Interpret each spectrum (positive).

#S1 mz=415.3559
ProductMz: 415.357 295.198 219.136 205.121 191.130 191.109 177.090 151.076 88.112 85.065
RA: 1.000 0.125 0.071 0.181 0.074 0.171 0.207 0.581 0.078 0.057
annotation: [C28H47O2+ (precursor)] - - [C13H17O2+] - - [C11H13O2+] [C9H11O2+] - [C5H9O+]
ID: Composition C28H47O2+; not identified further. A better scan would help confirm this. (p = 0.95). tR 306 s.
Structure candidates for C28H46O2 [M+H]+, most likely first: CC(C)=CCCC(C)CCCC(C)CCCC1(C)CCc2cc(O)c(C)c(C)c2O1, p=0.12; CC(C)=CCCC(C)CCCC(C)CCCC1(C)CCc2c(C)c(O)cc(C)c2O1, p=0.06; something else, p=0.82

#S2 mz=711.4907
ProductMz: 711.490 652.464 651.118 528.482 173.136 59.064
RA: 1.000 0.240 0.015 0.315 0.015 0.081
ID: Best ion formula, uncertain: C42H67N2O7+. Another ion of the same compound would help confirm this. tR 328 s.

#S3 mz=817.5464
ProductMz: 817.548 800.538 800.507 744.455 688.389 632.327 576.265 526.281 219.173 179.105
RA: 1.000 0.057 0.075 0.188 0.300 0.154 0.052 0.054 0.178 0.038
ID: Best ion formula, uncertain: C48H73N4O7+. A better scan would help confirm this. tR 309 s.

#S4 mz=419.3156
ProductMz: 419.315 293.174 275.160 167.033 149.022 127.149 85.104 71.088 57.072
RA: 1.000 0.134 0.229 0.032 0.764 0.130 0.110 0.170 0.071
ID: Best ion formula, uncertain: C26H43O4+. Another ion of the same compound would help confirm this. tR 292 s.

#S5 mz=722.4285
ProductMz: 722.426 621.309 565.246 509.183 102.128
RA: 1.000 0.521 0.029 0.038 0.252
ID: Small ions: 102.128 C6H16N+. Formula candidates: C35H64NO14+ (88% of fragment height). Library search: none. tR 285 s.

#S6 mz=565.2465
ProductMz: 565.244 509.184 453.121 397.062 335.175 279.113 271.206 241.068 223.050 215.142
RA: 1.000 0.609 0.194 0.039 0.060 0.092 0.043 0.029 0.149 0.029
annotation: [C29H43O7P2+ (precursor)] [C25H35O7P2+ (C4H8 lost)] [C21H27O7P2+] - - [C15H20O3P+] [C19H27O+] - [C11H12O3P+] [C15H19O+]
ID: Best ion formula, uncertain: C29H43O7P2+. (p = 0.58). tR 286 s.

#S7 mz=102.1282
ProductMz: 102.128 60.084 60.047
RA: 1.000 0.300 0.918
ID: Best ion formula, uncertain: C6H16N+. Much of the strong signal is not assigned to this ion. tR 330 s.

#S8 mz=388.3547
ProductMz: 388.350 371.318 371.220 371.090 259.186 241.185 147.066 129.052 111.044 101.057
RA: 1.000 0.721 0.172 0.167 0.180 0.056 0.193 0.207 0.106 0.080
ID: Small ions: 147.066 C7H7N4+, 111.044 C6H7O2+. No confident formula. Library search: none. tR 328 s.

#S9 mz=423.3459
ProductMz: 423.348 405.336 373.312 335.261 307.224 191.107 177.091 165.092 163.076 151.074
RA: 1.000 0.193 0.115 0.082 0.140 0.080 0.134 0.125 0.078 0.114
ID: Best ion formula, uncertain: C26H47O4+. A better scan would help confirm this. tR 300 s.

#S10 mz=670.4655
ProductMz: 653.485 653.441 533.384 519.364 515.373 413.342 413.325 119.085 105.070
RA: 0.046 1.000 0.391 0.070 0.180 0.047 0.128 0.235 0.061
annotation: - [C40H61O7+ (NH3 lost)] [C32H53O6+] - [C32H51O5+] [C28H45O2+] [C24H45O5+] [C9H11+] [C8H9+]
ID: C40H64NO7+; most likely C40H60O7 as [M+NH4]+. No structure assigned. (p = 0.78). tR 328 s.
Structure candidates for C40H60O7 [M+NH4]+, most likely first: CCCCCCCCCCCCCCCCCC(=O)OCC(O)C1OC(c2ccc(C)cc2)OC2COC(c3ccc(C)cc3)OC21, p=0.30; CCCCCCCCCCCCCCCCCC(=O)OCC(O)C1OC(c2ccc(C)c(C)c2)OC2COC(c3ccccc3)OC21 (in silico), p=0.03; CCCCCCCCCCCCCCCC(=O)OCC(O)C1OC(c2ccc(CC)cc2)OC2COC(c3ccc(CC)cc3)OC21 (in silico), p=0.03; something else, p=0.64

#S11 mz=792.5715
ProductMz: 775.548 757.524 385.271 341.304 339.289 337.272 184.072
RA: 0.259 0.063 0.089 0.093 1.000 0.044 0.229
annotation: [C42H80O10P+ (NH3 lost)] - [C18H42O6P+] [C21H41O3+] [C21H39O3+] [C21H37O3+] [C9H12O4+•]
ID: C42H83NO10P+; most likely C42H79O10P as [M+NH4]+. No structure assigned. A better scan would help confirm this. (p = 0.85). tR 343 s.

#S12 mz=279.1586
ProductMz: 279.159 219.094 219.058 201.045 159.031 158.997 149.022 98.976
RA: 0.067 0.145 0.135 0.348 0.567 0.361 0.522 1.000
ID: Likely calcium adduct ion: CaC10H27N2O4+. (p = 0.73). tR 327 s.

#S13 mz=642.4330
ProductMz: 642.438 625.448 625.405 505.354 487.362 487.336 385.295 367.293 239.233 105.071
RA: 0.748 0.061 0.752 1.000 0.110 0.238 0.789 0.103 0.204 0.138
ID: Mass differences fit NH3 to 625.405. Small ions: 105.071 C8H9+. Formula candidates: C33H60N3O9+ (72% of fragment height). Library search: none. tR 280 s.

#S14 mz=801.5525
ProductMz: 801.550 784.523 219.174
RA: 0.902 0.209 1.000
annotation: [C48H73N4O6+ (precursor)] [C48H70N3O6+ (NH3 lost)] [C15H23O+]
ID: Tentatively Irganox 3114, CC(C)(C)c1cc(Cn2c(=O)n(Cc3cc(C(C)(C)C)c(O)c(C(C)(C)C)c3)c(=O)n(Cc3cc(C(C)(C)C)c(O)c(C(C)(C)C)c3)c2=O)cc(C(C)(C)C)c1O (C48H69N3O6, [M+NH4]+). (p = 0.66). tR 342 s.
Structure candidates for C48H69N3O6 [M+NH4]+, most likely first: Irganox 3114, CC(C)(C)c1cc(Cn2c(=O)n(Cc3cc(C(C)(C)C)c(O)c(C(C)(C)C)c3)c(=O)n(Cc3cc(C(C)(C)C)c(O)c(C(C)(C)C)c3)c2=O)cc(C(C)(C)C)c1O, p=0.66; something else, p=0.34

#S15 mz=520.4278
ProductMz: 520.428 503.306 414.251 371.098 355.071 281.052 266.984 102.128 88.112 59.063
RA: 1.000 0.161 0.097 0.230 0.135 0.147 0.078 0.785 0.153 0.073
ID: Small ions: 102.128 C6H16N+, 88.112 C5H14N+. Formula candidates: C32H59NO2P+ (44% of fragment height). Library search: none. tR 292 s.

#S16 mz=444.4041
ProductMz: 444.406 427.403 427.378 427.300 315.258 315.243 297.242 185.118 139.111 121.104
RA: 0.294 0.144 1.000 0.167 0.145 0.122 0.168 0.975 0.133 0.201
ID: Best ion formula, uncertain: C26H54NO4+. Another ion of the same compound would help confirm this. tR 332 s.

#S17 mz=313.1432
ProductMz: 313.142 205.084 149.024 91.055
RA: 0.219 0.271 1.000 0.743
annotation: [C19H21O4+ (precursor)] - [C8H5O3+] [C7H7+]
ID: [M+H]+ of C19H20O4; probably Benzyl butyl phthalate, CCCCOC(=O)c1ccccc1C(=O)OCc1ccccc1 or a near isomer. A better scan would help confirm this. (p = 0.84). tR 325 s.
Structure candidates for C19H20O4 [M+H]+, most likely first: Benzyl butyl phthalate, CCCCOC(=O)c1ccccc1C(=O)OCc1ccccc1, p=0.84; something else, p=0.16

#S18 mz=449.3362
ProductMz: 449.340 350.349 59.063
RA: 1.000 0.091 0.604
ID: Best ion formula, uncertain: C29H46NaO2+. Another ion of the same compound would help confirm this. tR 298 s.

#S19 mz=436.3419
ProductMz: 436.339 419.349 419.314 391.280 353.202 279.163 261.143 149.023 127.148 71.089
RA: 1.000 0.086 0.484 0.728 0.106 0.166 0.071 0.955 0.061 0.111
annotation: [C26H46NO4+ (precursor)] - [C26H43O4+ (NH3 lost)] - - - - [C8H5O3+] [C9H19+] -
ID: C26H46NO4+; most likely C26H42O4 as [M+NH4]+. No structure assigned. Likely class: Benzene and substituted derivatives. A better scan would help confirm this. (p = 0.88). tR 298 s.

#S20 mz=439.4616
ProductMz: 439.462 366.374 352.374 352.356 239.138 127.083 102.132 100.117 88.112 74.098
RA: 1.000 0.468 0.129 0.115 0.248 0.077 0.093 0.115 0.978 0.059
annotation: [C28H59N2O+ (precursor)] [C24H48NO+ (C4H11N lost)] - [C23H46NO+ (C5H13N lost)] - - - - [C5H14N+] -
ID: Best ion formula, uncertain: C28H59N2O+. (p = 0.72). tR 326 s.
Structure candidates for C28H58N2O [M+H]+, most likely first: N-[2-(diethylamino)ethyl]docosanamide, CCCCCCCCCCCCCCCCCCCCCC(=O)NCCN(CC)CC, p=0.16; something else, p=0.84

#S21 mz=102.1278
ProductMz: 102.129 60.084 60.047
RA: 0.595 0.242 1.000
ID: Best ion formula, uncertain: C6H16N+. Much of the strong signal is not assigned to this ion. tR 297 s.

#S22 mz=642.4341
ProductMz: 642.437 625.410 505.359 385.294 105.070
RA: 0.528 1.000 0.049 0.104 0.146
annotation: [C38H60NO7+ (precursor)] [C38H57O7+ (NH3 lost)] - [C22H41O5+] [C8H9+]
ID: Best ion formula, uncertain: C38H60NO7+. (p = 0.51). tR 301 s.
Structure candidates for C38H56O7 [M+NH4]+, most likely first: CCCCCCCCCCCCCCCC(=O)OCC(O)C1OC(c2ccc(C)cc2)OC2COC(c3ccc(C)cc3)OC21 (in silico), p=0.10; something else, p=0.90

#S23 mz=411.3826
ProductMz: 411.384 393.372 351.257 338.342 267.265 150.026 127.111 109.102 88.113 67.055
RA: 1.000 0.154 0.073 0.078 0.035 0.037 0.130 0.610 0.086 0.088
annotation: [C26H51O3+ (precursor)] [C26H49O2+ (H2O lost)] - - - - [C8H15O+] [C8H13+] - -
ID: Best ion formula, uncertain: C26H51O3+. A better scan would help confirm this. (p = 0.77). tR 278 s.

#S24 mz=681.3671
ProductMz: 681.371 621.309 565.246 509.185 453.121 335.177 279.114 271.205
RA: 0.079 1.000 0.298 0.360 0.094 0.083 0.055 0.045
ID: Formula candidates: C30H58NaO15+ (97% of fragment height). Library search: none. tR 287 s.

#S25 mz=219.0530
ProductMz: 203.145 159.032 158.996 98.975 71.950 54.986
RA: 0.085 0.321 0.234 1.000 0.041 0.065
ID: Likely metal adduct ion. (p = 0.60). tR 297 s.

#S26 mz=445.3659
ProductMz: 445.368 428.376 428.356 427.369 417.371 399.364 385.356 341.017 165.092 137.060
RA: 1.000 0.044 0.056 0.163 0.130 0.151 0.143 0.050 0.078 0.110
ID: Composition C29H49O3+; not identified further. A better scan would help confirm this. tR 300 s.

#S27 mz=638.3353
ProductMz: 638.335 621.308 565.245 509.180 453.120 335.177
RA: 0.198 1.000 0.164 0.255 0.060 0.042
annotation: [C33H54NO7P2+ (precursor)] [C33H51O7P2+ (NH3 lost)] [C29H43O7P2+ (C4H11N lost)] - [C21H27O7P2+] -
ID: Best ion formula, uncertain: C33H54NO7P2+. (p = 0.59). tR 293 s.
Structure candidates for C33H50O7P2 [M+NH4]+, most likely first: CC(C)(C)c1ccc(OP2OCC3(CO2)COP(=O)(Oc2ccc(C(C)(C)C)cc2C(C)(C)C)OC3)c(C(C)(C)C)c1, p=0.39; something else, p=0.61

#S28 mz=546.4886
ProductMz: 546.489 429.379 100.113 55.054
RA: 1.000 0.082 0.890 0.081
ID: Formula candidates: C35H64NO3+ (79% of fragment height). The first would be C35H63NO3 as [M+H]+. If C35H64NO3+: main product ions: 100.113 C6H14N+, 55.054 C4H7+. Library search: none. tR 333 s.

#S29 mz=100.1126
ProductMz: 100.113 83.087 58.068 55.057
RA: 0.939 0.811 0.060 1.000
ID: Composition C6H14N+; not identified further. tR 307 s.

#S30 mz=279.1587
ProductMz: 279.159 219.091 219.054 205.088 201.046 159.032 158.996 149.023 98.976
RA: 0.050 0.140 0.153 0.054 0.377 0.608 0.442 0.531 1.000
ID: Likely calcium adduct ion: CaC10H27N2O4+. (p = 0.73). tR 303 s.

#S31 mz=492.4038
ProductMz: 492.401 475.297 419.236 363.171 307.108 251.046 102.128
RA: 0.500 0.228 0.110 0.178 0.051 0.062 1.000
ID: Best ion formula, uncertain: C30H54NO4+. The call may need more than this one scan. (p = 0.56). tR 296 s.

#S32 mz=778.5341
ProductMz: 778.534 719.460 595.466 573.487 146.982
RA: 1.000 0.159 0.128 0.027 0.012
annotation: [C42H78NNaO8P+ (precursor)] [C39H69NaO8P+ (C3H9N lost)] - - [C2H5NaO4P+]
ID: Best ion formula, uncertain: C42H78NNaO8P+. (p = 0.51). tR 338 s.

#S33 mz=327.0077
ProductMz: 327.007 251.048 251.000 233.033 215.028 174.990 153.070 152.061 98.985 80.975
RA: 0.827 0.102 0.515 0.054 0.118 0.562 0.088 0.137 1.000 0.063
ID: Composition C9H19Cl3O4P+; not identified further. A better scan would help confirm this. tR 318 s.

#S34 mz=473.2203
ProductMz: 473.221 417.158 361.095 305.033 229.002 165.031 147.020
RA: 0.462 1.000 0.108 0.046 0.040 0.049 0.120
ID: Mass differences fit C4H8 to 417.158. Formula candidates: C23H39O6P2+ (100% of fragment height). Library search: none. tR 280 s.

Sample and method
Species: Homo sapiens
Material: plasma
Dataset: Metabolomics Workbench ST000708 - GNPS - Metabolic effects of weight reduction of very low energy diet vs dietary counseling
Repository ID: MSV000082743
